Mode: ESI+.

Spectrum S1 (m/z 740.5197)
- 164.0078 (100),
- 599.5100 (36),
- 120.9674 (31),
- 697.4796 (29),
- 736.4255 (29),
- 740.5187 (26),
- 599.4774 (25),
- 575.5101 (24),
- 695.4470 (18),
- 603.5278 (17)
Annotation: A weak lead: PE 34:1, C39H76NO8P, [M+Na]+. tR 12.5 min.
Annotated peaks: 740.5187 C39H76NNaO8P+ precursor; 697.4796 C37H71NaO8P+ (loss of C2H5N); 599.5100 C34H73NaO4P+; 164.0078 C2H8NNaO4P+; 120.9674 C2H2O4P+

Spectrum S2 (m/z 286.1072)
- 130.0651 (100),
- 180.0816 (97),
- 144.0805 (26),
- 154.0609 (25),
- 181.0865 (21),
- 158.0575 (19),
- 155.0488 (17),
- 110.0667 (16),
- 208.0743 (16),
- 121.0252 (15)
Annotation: Ion C16H16NO4+, likely [M+H]+ of C16H15NO4; structure open. tR 3.6 min.
Annotated peaks: 208.0743 C14H10NO+ (loss of C2H6O3); 180.0816 C13H10N+; 155.0488 C11H7O+; 144.0805 C10H10N+; 130.0651 C9H8N+
Structure candidates for C16H15NO4 [M+H]+, most likely first: 2-[2-(N-methoxycarbonylanilino)phenyl]acetic acid, COC(=O)N(c1ccccc1)c1ccccc1CC(=O)O 7%; COC(=O)C1=C(C)C(Cc2c[nH]c3ccccc23)OC1=O 5%; something else 88%

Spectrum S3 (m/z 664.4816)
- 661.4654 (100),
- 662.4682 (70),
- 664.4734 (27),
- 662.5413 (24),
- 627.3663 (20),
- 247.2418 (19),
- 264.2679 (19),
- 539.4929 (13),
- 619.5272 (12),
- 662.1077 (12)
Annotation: No annotation. tR 11.4 min.

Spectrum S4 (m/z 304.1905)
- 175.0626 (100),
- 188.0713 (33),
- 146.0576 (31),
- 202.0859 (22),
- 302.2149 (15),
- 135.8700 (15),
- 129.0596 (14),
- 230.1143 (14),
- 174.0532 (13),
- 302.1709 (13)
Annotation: The ion is C18H26NO3+. tR 12.0 min.

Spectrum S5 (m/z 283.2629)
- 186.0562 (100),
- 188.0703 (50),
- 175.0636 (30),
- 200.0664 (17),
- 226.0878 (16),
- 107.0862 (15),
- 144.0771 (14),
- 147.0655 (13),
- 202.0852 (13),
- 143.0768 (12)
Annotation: Best ion formula, uncertain: C18H35O2+. Much of the strong signal is not assigned to this ion. tR 9.0 min.

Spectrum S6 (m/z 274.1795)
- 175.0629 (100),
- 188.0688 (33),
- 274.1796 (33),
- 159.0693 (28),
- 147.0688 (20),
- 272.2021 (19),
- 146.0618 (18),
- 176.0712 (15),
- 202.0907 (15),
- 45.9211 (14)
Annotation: Ion C17H24NO2+, likely [M+H]+ of C17H23NO2; structure open. tR 6.5 min.

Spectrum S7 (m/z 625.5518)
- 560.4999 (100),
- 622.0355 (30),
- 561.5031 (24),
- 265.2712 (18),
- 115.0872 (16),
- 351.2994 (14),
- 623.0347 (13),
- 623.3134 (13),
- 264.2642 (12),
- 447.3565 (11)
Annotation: Best ion formula, uncertain: C37H73N2O5+. tR 12.6 min.

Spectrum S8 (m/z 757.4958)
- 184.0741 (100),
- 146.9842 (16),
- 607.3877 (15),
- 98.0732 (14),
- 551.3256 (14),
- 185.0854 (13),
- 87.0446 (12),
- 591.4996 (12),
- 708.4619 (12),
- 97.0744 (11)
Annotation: Small ions: 87.0446 C4H7O2+. tR 13.0 min.

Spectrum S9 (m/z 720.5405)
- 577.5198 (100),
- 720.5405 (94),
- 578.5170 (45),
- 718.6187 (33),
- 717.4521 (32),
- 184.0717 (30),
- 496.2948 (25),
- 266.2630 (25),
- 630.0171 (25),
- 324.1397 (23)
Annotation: Unknown. tR 12.2 min.

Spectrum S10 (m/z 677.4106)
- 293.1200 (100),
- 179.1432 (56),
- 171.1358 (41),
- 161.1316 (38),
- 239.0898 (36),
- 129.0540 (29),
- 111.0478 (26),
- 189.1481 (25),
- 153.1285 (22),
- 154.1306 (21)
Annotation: Best ion formula, uncertain: C34H61O13+. tR 7.3 min.

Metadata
Study organism: Homo sapiens
MS platform: maXis
Preparation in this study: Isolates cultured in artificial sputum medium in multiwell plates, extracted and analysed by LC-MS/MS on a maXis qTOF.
Material: culture
Medium: artificial sputum medium
Data set: CF Strains ASM Media
Tags: Cystic Fibrosis, isolates, pathogen
